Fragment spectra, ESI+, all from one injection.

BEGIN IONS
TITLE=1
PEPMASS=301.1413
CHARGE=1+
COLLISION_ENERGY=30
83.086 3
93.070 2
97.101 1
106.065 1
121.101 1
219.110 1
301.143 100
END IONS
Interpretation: [M+Na]+ of C16H22O4; a weak lead is Dibutyl phthalate, CCCCOC(=O)c1ccccc1C(=O)OCCCC or something close to it. Class: Benzene and substituted derivatives. Another ion of the same compound would help confirm this. Retention 185 s.
Peaks:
  m/z 301.143 C16H22NaO4+ precursor
  m/z 97.101 C7H13+
  m/z 93.070 C7H9+
  m/z 83.086 C6H11+

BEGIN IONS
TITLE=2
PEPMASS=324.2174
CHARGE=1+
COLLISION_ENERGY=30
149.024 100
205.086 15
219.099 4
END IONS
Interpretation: [M+NH4]+ of C18H26O4; a weak lead is Dipentyl phthalate, CCCCCOC(=O)c1ccccc1C(=O)OCCCCC or something close to it. Class: Benzene and substituted derivatives. Retention 181 s.
Structure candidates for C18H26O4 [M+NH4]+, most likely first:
  Dipentyl phthalate, CCCCCOC(=O)c1ccccc1C(=O)OCCCCC, p=0.30
  Diisopentyl phthalate, CC(C)CCOC(=O)c1ccccc1C(=O)OCCC(C)C, p=0.04
  something else, p=0.66
Peaks:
  m/z 149.024 C8H5O3+

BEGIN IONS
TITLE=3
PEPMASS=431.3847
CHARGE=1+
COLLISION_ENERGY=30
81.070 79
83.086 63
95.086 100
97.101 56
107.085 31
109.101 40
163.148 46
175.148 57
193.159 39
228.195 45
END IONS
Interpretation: Ranked ion formulas (unconfirmed): C24H51N2O4+ (85% of fragment height). If C24H51N2O4+: fragments: 228.195 C13H26NO2+, 193.159 C13H21O+, 175.148 C13H19+, 163.148 C12H19+, 109.101 C8H13+, 107.085 C8H11+, 97.101 C7H13+, 95.086 C7H11+, 83.086 C6H11+, 81.070 C6H9+. Retention 178 s.

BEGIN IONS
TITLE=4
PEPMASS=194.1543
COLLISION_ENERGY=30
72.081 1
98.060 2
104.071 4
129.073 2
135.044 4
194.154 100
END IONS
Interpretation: The ion is C12H20NO+. Possibly formed in the source. Retention 183 s.

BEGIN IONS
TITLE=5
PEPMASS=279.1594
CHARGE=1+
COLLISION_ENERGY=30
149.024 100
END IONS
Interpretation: [M+H]+ of C16H22O4; a weak lead is Dibutyl phthalate, CCCCOC(=O)c1ccccc1C(=O)OCCCC or something close to it. Class: Benzene and substituted derivatives. Retention 179 s.
Structure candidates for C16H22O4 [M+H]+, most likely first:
  Dibutyl phthalate, CCCCOC(=O)c1ccccc1C(=O)OCCCC, p=0.48
  Diisobutyl phthalate, CC(C)COC(=O)c1ccccc1C(=O)OCC(C)C, p=0.07
  Octyl hydrogen phthalate, CCCCCCCCOC(=O)c1ccccc1C(=O)O, p=0.06
  Butyl isobutyl phthalate, CCCCOC(=O)c1ccccc1C(=O)OCC(C)C, p=0.03
  something else, p=0.36
Peaks:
  m/z 149.024 C8H5O3+

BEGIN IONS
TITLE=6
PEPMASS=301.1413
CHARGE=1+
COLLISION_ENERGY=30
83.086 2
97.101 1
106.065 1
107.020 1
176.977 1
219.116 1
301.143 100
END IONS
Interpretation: [M+Na]+ of C16H22O4; a weak lead is Dibutyl phthalate, CCCCOC(=O)c1ccccc1C(=O)OCCCC or something close to it. Class: Benzene and substituted derivatives. Another ion of the same compound would help confirm this. Retention 181 s.
Peaks:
  m/z 301.143 C16H22NaO4+ precursor
  m/z 97.101 C7H13+
  m/z 83.086 C6H11+

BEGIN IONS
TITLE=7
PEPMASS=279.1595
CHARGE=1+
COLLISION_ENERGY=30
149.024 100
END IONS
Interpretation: [M+H]+ of C16H22O4; a weak lead is Dibutyl phthalate, CCCCOC(=O)c1ccccc1C(=O)OCCCC or something close to it. Class: Benzene and substituted derivatives. Retention 186 s.
Structure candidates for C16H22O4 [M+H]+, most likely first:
  Dibutyl phthalate, CCCCOC(=O)c1ccccc1C(=O)OCCCC, p=0.48
  Diisobutyl phthalate, CC(C)COC(=O)c1ccccc1C(=O)OCC(C)C, p=0.07
  Octyl hydrogen phthalate, CCCCCCCCOC(=O)c1ccccc1C(=O)O, p=0.05
  something else, p=0.40
Peaks:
  m/z 149.024 C8H5O3+

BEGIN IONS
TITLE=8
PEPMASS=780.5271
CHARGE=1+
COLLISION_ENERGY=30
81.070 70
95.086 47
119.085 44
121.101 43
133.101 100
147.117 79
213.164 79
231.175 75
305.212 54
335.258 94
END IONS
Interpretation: Small ions: 147.117 C11H15+, 133.101 C10H13+, 119.085 C9H11+, 95.086 C7H11+, 81.070 C6H9+. Retention 186 s.

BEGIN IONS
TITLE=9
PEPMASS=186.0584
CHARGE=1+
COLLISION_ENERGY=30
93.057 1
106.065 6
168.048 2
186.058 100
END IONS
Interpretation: Tentative composition C8H12NO2S+. The call may need more than this one scan. Retention 184 s.
Peaks:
  m/z 186.058 C8H12NO2S+ precursor
  m/z 168.048 C8H10NOS+ (H2O lost)
  m/z 106.065 C7H8N+ (CH4O2S lost)
  m/z 93.057 C6H7N+•

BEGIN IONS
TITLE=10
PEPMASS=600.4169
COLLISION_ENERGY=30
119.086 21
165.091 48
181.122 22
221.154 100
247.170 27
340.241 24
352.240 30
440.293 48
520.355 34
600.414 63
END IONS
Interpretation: Small ions: 165.091 C10H13O2+, 119.086 C9H11+. Retention 185 s.

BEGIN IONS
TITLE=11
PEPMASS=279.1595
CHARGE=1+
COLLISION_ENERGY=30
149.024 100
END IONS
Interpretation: [M+H]+ of C16H22O4; a weak lead is Dibutyl phthalate, CCCCOC(=O)c1ccccc1C(=O)OCCCC or something close to it. Class: Benzene and substituted derivatives. Retention 181 s.
Structure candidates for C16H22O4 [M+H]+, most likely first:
  Dibutyl phthalate, CCCCOC(=O)c1ccccc1C(=O)OCCCC, p=0.48
  Diisobutyl phthalate, CC(C)COC(=O)c1ccccc1C(=O)OCC(C)C, p=0.07
  Octyl hydrogen phthalate, CCCCCCCCOC(=O)c1ccccc1C(=O)O, p=0.05
  something else, p=0.40
Peaks:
  m/z 149.024 C8H5O3+

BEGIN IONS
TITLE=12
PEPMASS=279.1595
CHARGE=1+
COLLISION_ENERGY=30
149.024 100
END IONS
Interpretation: [M+H]+ of C16H22O4; a weak lead is Dibutyl phthalate, CCCCOC(=O)c1ccccc1C(=O)OCCCC or something close to it. Class: Benzene and substituted derivatives. Retention 184 s.
Structure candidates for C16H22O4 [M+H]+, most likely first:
  Dibutyl phthalate, CCCCOC(=O)c1ccccc1C(=O)OCCCC, p=0.48
  Diisobutyl phthalate, CC(C)COC(=O)c1ccccc1C(=O)OCC(C)C, p=0.07
  Octyl hydrogen phthalate, CCCCCCCCOC(=O)c1ccccc1C(=O)O, p=0.05
  something else, p=0.40
Peaks:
  m/z 149.024 C8H5O3+

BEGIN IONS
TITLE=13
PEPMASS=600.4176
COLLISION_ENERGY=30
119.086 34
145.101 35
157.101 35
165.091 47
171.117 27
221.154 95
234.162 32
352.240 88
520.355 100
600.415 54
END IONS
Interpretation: Small ions: 171.117 C13H15+, 165.091 C10H13O2+, 157.101 C12H13+, 145.101 C11H13+, 119.086 C9H11+. Retention 179 s.

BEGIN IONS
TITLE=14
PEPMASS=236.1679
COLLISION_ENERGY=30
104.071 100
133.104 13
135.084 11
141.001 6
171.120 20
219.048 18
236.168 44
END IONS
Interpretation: Ranked ion formulas (unconfirmed): C11H26NO2S+ (73% of fragment height). Top candidate: [M+H]+ of C11H25NO2S. If C11H26NO2S+: assigned ions: 171.120 C10H19S+, 135.084 C6H15OS+, 133.104 C7H17S+, 104.071 C4H10NO2+. Retention 184 s.

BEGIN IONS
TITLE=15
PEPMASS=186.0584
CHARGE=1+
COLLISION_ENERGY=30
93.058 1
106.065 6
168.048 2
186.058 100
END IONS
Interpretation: Tentative composition C8H12NO2S+. The call may need more than this one scan. Retention 181 s.
Peaks:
  m/z 186.058 C8H12NO2S+ precursor
  m/z 168.048 C8H10NOS+ (H2O lost)
  m/z 106.065 C7H8N+ (CH4O2S lost)
  m/z 93.058 C6H7N+•

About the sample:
Species: Arabidopsis thaliana
MS platform: Thermo Q Exactive HF hybrid Orbitrap
Run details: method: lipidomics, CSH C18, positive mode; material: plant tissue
Project: Arabidopsis Nit1 knockout metabolomics
